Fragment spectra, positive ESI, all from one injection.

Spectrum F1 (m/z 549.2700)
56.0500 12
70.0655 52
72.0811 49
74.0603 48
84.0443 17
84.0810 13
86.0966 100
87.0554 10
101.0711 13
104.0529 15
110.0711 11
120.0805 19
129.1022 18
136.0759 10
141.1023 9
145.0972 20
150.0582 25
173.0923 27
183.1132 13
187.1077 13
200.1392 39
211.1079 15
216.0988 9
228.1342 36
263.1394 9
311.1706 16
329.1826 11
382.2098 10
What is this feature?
Low-mass fragments fit 120.0805 C8H10N+, 101.0711 C4H9N2O+, 87.0554 C3H7N2O+, 86.0966 C5H12N+, 84.0810 C5H10N+, 84.0443 C4H6NO+, 74.0603 C3H8NO+, 72.0811 C4H10N+, 70.0655 C4H8N+, 56.0500 C3H6N+. Often a marker: 120.0805 (phenylalanine immonium), 86.0966 (leucine or isoleucine immonium), 84.0443 (glutamate or glutamine fragment); isomers are possible. Retention time: 124 s.

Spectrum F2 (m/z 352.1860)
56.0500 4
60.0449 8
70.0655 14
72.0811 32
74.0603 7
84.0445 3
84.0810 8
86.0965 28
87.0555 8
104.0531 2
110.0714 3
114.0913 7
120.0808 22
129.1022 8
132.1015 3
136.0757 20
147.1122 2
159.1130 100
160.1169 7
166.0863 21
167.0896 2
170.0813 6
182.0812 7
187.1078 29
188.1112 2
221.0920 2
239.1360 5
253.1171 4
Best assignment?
Tentatively Val-Ser-Phe, CC(C)C(N)C(=O)NC(CO)C(=O)NC(Cc1ccccc1)C(=O)O or a related isomer (C17H25N3O5, [M+H]+). Retention time: 125 s.
Annotated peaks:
  187.1078 C8H15N2O3+
  182.0812 C9H12NO3+
  170.0813 C8H12NO3+
  166.0863 C9H12NO2+
  159.1130 C7H15N2O2+
  136.0757 C8H10NO+
  129.1022 C6H13N2O+
  120.0808 C8H10N+
  114.0913 C6H12NO+
  87.0555 C3H7N2O+
  86.0965 C5H12N+
  84.0810 C5H10N+
  74.0603 C3H8NO+
  72.0811 C4H10N+
  70.0655 C4H8N+
  60.0449 C2H6NO+
Ranked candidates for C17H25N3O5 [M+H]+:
  Val-Ser-Phe, CC(C)C(N)C(=O)NC(CO)C(=O)NC(Cc1ccccc1)C(=O)O: 0.69
  Ser-Val-Phe, CC(C)C(NC(=O)C(N)CO)C(=O)NC(Cc1ccccc1)C(=O)O: 0.04
  not listed: 0.27

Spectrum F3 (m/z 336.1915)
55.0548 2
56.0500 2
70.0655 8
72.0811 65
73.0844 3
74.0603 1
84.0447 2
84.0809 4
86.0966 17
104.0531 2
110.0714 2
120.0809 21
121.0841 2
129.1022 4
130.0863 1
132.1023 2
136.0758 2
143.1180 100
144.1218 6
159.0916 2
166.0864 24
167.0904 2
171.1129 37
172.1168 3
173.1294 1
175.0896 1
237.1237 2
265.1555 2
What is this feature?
Tentatively Ala-Val-Phe, CC(N)C(=O)NC(C(=O)NC(Cc1ccccc1)C(=O)O)C(C)C or a related isomer (C17H25N3O4, [M+H]+). Retention time: 126 s.
Annotated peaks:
  171.1129 C8H15N2O2+
  166.0864 C9H12NO2+
  143.1180 C7H15N2O+
  120.0809 C8H10N+
  86.0966 C5H12N+
  84.0809 C5H10N+
  72.0811 C4H10N+
  70.0655 C4H8N+
Ranked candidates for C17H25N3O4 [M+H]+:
  Ala-Val-Phe, CC(N)C(=O)NC(C(=O)NC(Cc1ccccc1)C(=O)O)C(C)C: 0.25
  Val-Ala-Phe, CC(NC(=O)C(N)C(C)C)C(=O)NC(Cc1ccccc1)C(=O)O: 0.07
  not listed: 0.68

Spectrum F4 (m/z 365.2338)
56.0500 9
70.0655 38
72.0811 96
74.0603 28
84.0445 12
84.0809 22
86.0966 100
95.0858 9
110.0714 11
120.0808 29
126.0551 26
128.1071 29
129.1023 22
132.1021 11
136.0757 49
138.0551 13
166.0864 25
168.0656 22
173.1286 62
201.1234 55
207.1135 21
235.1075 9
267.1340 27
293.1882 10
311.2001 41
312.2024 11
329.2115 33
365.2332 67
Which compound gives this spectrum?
Mass differences fit 2 H2O to 329.2115. Low-mass fragments fit 120.0808 C8H10N+, 95.0858 C7H11+, 86.0966 C5H12N+, 84.0809 C5H10N+, 84.0445 C4H6NO+, 74.0603 C3H8NO+, 72.0811 C4H10N+, 70.0655 C4H8N+, 56.0500 C3H6N+. Often a marker: 120.0808 (phenylalanine immonium), 86.0966 (leucine or isoleucine immonium), 84.0809 (lysine or pipecolate immonium); isomers are possible. Retention time: 126 s.

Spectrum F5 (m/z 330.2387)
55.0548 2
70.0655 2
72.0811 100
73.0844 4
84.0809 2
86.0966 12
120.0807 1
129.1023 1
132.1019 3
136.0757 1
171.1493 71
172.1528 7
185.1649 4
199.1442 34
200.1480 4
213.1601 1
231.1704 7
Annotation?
Likely formula C16H31N3O4 ([M+H]+, ion C16H32N3O4+). Retention time: 126 s.
Annotated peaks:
  231.1704 C11H23N2O3+ (loss of C5H9NO)
  199.1442 C10H19N2O2+
  171.1493 C9H19N2O+
  86.0966 C5H12N+
  72.0811 C4H10N+
Ranked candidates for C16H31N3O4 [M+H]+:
  Val-Val-Leu, CC(C)CC(NC(=O)C(NC(=O)C(N)C(C)C)C(C)C)C(=O)O: 0.29
  Val-Val-Ile, CCC(C)C(NC(=O)C(NC(=O)C(N)C(C)C)C(C)C)C(=O)O: 0.18
  not listed: 0.53

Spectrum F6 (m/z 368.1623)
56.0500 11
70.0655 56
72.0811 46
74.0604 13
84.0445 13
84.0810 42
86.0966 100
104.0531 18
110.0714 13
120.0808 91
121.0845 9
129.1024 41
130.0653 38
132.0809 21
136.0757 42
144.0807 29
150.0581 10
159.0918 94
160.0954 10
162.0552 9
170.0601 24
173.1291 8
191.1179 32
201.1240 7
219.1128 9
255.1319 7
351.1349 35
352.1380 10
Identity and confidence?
Likely Tryptophyltyrosine, NC(Cc1c[nH]c2ccccc12)C(=O)NC(Cc1ccc(O)cc1)C(=O)O or a close isomer (C20H21N3O4, [M+H]+). Likely class: Carboxylic acids and derivatives. Retention time: 127 s.
Annotated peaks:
  351.1349 C20H19N2O4+ (loss of NH3)
  219.1128 C12H15N2O2+
  191.1179 C11H15N2O+
  170.0601 C11H8NO+
  162.0552 C9H8NO2+
  159.0918 C10H11N2+
  144.0807 C10H10N+
  136.0757 C8H10NO+
  132.0809 C9H10N+
  130.0653 C9H8N+
  129.1024 C6H13N2O+
  120.0808 C8H10N+
  110.0714 C5H8N3+
  86.0966 C5H12N+
  84.0810 C5H10N+
  84.0445 C4H6NO+
  74.0604 C3H8NO+
  72.0811 C4H10N+
  70.0655 C4H8N+
  56.0500 C3H6N+
Ranked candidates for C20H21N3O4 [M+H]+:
  Tryptophyltyrosine, NC(Cc1c[nH]c2ccccc12)C(=O)NC(Cc1ccc(O)cc1)C(=O)O: 0.72
  not listed: 0.28

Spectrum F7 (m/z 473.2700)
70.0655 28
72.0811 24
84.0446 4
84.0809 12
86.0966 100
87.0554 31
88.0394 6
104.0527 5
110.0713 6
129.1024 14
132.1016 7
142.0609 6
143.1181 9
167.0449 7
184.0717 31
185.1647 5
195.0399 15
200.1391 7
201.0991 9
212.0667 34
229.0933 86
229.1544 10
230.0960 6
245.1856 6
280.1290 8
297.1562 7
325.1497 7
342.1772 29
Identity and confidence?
Low-mass fragments fit 88.0394 C3H6NO2+, 87.0554 C3H7N2O+, 86.0966 C5H12N+, 84.0809 C5H10N+, 72.0811 C4H10N+, 70.0655 C4H8N+. Often a marker: 70.0655 (proline immonium); isomers are possible. Retention time: 127 s.

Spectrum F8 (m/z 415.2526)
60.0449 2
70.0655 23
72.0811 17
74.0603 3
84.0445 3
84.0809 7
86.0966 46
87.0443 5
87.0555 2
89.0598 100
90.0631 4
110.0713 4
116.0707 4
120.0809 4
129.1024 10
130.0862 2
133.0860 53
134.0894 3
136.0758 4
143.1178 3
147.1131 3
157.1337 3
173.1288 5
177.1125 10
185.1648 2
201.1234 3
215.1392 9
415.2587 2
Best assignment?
Low-mass fragments fit 89.0598 C4H9O2+, 86.0966 C5H12N+, 84.0809 C5H10N+, 72.0811 C4H10N+, 70.0655 C4H8N+. Often a marker: 89.0598 (polyethylene glycol unit), 86.0966 (leucine or isoleucine immonium), 70.0655 (proline immonium); isomers are possible. Retention time: 128 s.

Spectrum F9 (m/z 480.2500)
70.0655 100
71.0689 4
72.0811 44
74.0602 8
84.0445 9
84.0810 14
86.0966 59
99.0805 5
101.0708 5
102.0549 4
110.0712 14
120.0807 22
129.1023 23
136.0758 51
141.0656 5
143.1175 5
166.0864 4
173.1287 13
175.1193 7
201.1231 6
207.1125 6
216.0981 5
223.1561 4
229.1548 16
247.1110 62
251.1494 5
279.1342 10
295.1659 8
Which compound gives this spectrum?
Candidate ion formulas, none certain: C27H34N3O5+ (100% of fragment height). Low-mass fragments fit 120.0807 C8H10N+, 86.0966 C5H12N+, 84.0810 C5H10N+, 84.0445 C4H6NO+, 74.0602 C3H8NO+, 72.0811 C4H10N+, 70.0655 C4H8N+. Often a marker: 120.0807 (phenylalanine immonium), 86.0966 (leucine or isoleucine immonium), 70.0655 (proline immonium); isomers are possible. Retention time: 128 s.

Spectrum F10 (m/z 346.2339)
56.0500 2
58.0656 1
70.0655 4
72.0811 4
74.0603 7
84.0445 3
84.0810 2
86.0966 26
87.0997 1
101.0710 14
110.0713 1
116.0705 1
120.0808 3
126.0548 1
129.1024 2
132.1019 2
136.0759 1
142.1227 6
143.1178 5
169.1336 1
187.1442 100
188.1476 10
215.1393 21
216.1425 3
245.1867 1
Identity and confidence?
Tentatively Thr-Leu-Ile, CCC(C)C(NC(=O)C(CC(C)C)NC(=O)C(N)C(C)O)C(=O)O or a related isomer (C16H31N3O5, [M+H]+). Likely class: Polypeptides. Retention time: 128 s.
Annotated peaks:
  215.1393 C10H19N2O3+
  187.1442 C9H19N2O2+
  143.1178 C7H15N2O+
  142.1227 C8H16NO+
  101.0710 C4H9N2O+
  86.0966 C5H12N+
  74.0603 C3H8NO+
  70.0655 C4H8N+
Ranked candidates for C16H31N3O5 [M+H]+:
  Thr-Ile-Ile, CCC(C)C(NC(=O)C(NC(=O)C(N)C(C)O)C(C)CC)C(=O)O: 0.13
  Thr-Ile-Leu, CCC(C)C(NC(=O)C(N)C(C)O)C(=O)NC(CC(C)C)C(=O)O: 0.07
  Thr-Leu-Ile, CCC(C)C(NC(=O)C(CC(C)C)NC(=O)C(N)C(C)O)C(=O)O: 0.05
  not listed: 0.75

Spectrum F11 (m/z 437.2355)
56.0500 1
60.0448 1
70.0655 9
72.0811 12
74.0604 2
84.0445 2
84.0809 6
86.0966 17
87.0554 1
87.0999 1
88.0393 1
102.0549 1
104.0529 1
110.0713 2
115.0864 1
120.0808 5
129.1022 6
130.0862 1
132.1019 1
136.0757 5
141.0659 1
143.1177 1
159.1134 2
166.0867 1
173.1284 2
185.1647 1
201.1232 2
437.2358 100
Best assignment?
Low-mass fragments fit 120.0808 C8H10N+, 115.0864 C5H11N2O+, 102.0549 C4H8NO2+, 88.0393 C3H6NO2+, 87.0554 C3H7N2O+, 86.0966 C5H12N+, 84.0809 C5H10N+, 84.0445 C4H6NO+, 74.0604 C3H8NO+, 72.0811 C4H10N+, 70.0655 C4H8N+, 60.0448 C2H6NO+, 56.0500 C3H6N+. Often a marker: 120.0808 (phenylalanine immonium), 86.0966 (leucine or isoleucine immonium), 84.0809 (lysine or pipecolate immonium); isomers are possible. Retention time: 128 s.

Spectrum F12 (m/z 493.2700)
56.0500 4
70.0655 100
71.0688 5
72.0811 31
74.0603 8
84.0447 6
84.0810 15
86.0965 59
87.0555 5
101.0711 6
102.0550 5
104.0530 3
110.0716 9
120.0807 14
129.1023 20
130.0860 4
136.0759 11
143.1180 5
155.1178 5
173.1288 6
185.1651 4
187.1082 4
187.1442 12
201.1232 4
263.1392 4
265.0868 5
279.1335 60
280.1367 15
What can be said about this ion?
Candidate ion formulas, none certain: C29H37N2O5+ (92% of fragment height). Low-mass fragments fit 120.0807 C8H10N+, 101.0711 C4H9N2O+, 86.0965 C5H12N+, 84.0810 C5H10N+, 84.0447 C4H6NO+, 74.0603 C3H8NO+, 72.0811 C4H10N+, 70.0655 C4H8N+. Often a marker: 86.0965 (leucine or isoleucine immonium), 84.0810 (lysine or pipecolate immonium), 70.0655 (proline immonium); isomers are possible. Retention time: 129 s.

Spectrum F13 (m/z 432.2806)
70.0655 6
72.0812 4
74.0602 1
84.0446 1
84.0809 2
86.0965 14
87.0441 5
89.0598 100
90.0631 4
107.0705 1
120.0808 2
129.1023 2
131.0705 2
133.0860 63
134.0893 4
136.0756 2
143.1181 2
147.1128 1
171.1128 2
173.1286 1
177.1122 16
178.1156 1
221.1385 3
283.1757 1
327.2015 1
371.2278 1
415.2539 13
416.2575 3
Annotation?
[M+NH4]+ of C18H38O10, probably Nonaethylene glycol, OCCOCCOCCOCCOCCOCCOCCOCCOCCO. Retention time: 129 s.
Annotated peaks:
  415.2539 C18H39O10+ (loss of NH3)
  177.1122 C8H17O4+ (*CCOCCOCCOCCO)
  133.0860 C6H13O3+ (*CCOCCOCCO)
  89.0598 C4H9O2+ (*CCOCCO)
  87.0441 C4H7O2+
Ranked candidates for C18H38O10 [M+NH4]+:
  Nonaethylene glycol, OCCOCCOCCOCCOCCOCCOCCOCCOCCO: 0.86
  not listed: 0.14

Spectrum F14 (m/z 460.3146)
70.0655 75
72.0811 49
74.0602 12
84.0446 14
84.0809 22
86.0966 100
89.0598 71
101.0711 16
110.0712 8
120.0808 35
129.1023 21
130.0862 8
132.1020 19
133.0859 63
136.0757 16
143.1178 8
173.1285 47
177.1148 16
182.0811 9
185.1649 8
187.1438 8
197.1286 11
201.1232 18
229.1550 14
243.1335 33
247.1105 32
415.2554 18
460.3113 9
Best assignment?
Best ion formula, uncertain: C20H46NO10+. This scan alone may not settle the call. Retention time: 129 s.
Annotated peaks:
  460.3113 precursor
  415.2554 C18H39O10+ (loss of C2H7N)
  182.0811 C9H12NO3+
  177.1148 C11H15NO+•
  133.0859 C6H13O3+
  89.0598 C4H9O2+

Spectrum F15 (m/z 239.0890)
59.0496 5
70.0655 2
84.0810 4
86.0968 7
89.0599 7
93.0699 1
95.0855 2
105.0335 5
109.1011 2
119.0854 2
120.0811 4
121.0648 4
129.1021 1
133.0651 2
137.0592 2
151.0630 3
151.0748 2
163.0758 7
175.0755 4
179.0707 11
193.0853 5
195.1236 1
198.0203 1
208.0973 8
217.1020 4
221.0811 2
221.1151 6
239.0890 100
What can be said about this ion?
Low-mass fragments fit 120.0811 C8H10N+, 109.1011 C8H13+, 95.0855 C7H11+, 93.0699 C7H9+, 89.0599 C4H9O2+, 86.0968 C5H12N+, 84.0810 C5H10N+, 70.0655 C4H8N+, 59.0496 C3H7O+. Often a marker: 120.0811 (phenylalanine immonium), 89.0599 (polyethylene glycol unit), 86.0968 (leucine or isoleucine immonium); isomers are possible. Retention time: 129 s.

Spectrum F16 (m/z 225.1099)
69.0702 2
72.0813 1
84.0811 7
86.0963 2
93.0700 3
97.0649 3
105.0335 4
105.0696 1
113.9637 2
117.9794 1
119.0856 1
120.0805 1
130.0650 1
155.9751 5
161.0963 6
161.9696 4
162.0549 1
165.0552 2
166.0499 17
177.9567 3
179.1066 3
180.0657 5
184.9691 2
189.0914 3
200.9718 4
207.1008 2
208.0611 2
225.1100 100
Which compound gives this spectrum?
Low-mass fragments fit 130.0650 C9H8N+, 120.0805 C8H10N+, 105.0696 C8H9+, 86.0963 C5H12N+, 84.0811 C5H10N+, 72.0813 C4H10N+, 69.0702 C5H9+. Often a marker: 84.0811 (lysine or pipecolate immonium); isomers are possible. Retention time: 130 s.

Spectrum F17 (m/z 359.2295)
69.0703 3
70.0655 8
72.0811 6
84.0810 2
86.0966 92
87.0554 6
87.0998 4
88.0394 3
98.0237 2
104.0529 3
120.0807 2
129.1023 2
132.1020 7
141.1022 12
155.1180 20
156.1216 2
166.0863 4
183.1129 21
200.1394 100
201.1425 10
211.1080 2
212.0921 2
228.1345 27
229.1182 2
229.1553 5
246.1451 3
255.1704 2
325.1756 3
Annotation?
Tentatively Asn-Leu-Ile, CCC(C)C(NC(=O)C(CC(C)C)NC(=O)C(N)CC(N)=O)C(=O)O or a related isomer (C16H30N4O5, [M+H]+). Likely class: Polypeptides. Retention time: 130 s.
Annotated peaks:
  229.1553 C11H21N2O3+
  228.1345 C10H18N3O3+
  200.1394 C9H18N3O2+
  183.1129 C9H15N2O2+
  166.0863 C9H12NO2+
  155.1180 C8H15N2O+
  141.1022 C7H13N2O+
  132.1020 C6H14NO2+
  87.0554 C3H7N2O+
  86.0966 C5H12N+
  72.0811 C4H10N+
  70.0655 C4H8N+

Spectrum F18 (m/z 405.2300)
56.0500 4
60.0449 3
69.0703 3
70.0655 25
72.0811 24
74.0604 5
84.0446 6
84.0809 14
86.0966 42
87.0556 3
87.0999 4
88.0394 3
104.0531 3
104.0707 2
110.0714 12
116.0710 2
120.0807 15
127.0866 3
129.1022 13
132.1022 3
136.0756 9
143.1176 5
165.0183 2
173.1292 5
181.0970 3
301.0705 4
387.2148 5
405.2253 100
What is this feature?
Low-mass fragments fit 120.0807 C8H10N+, 88.0394 C3H6NO2+, 87.0556 C3H7N2O+, 86.0966 C5H12N+, 84.0809 C5H10N+, 84.0446 C4H6NO+, 74.0604 C3H8NO+, 72.0811 C4H10N+, 70.0655 C4H8N+, 69.0703 C5H9+, 60.0449 C2H6NO+, 56.0500 C3H6N+. Often a marker: 120.0807 (phenylalanine immonium), 86.0966 (leucine or isoleucine immonium), 84.0809 (lysine or pipecolate immonium); isomers are possible. Retention time: 130 s.

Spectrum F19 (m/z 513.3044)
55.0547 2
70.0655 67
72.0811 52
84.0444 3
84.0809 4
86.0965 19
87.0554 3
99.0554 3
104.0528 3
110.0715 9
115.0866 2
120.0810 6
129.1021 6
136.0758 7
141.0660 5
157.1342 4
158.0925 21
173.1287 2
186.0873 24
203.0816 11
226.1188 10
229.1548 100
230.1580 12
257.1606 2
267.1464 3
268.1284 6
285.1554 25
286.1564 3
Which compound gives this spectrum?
Likely formula C23H40N6O7 ([M+H]+, ion C23H41N6O7+). This scan alone may not settle the call. Retention time: 132 s.
Annotated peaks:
  285.1554 C12H21N4O4+
  268.1284 C12H18N3O4+
  229.1548 C11H21N2O3+
  226.1188 C10H16N3O3+
  203.0816 C11H11N2O2+
  186.0873 C7H12N3O3+
  158.0925 C6H12N3O2+
  157.1342 C8H17N2O+
  141.0660 C6H9N2O2+
  136.0758 C8H10NO+
  129.1021 C6H13N2O+
  120.0810 C8H10N+
  110.0715 C5H8N3+
  86.0965 C5H12N+
  84.0809 C5H10N+
  72.0811 C4H10N+
  70.0655 C4H8N+
Ranked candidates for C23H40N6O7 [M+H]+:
  CCC(C)C(NC(=O)C1CCCN1C(=O)C(NC(=O)C(C)NC(=O)C(N)CC(N)=O)C(C)C)C(=O)O (in silico): 0.08
  CC(C)CC(NC(=O)C1CCCN1C(=O)C(NC(=O)C(C)NC(=O)C(N)CC(N)=O)C(C)C)C(=O)O (in silico): 0.03
  not listed: 0.89

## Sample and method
Sample origin: Rattus norvegicus
MS platform: Q Exactive
Material: feces
Dataset: ONR RatStudy
MassIVE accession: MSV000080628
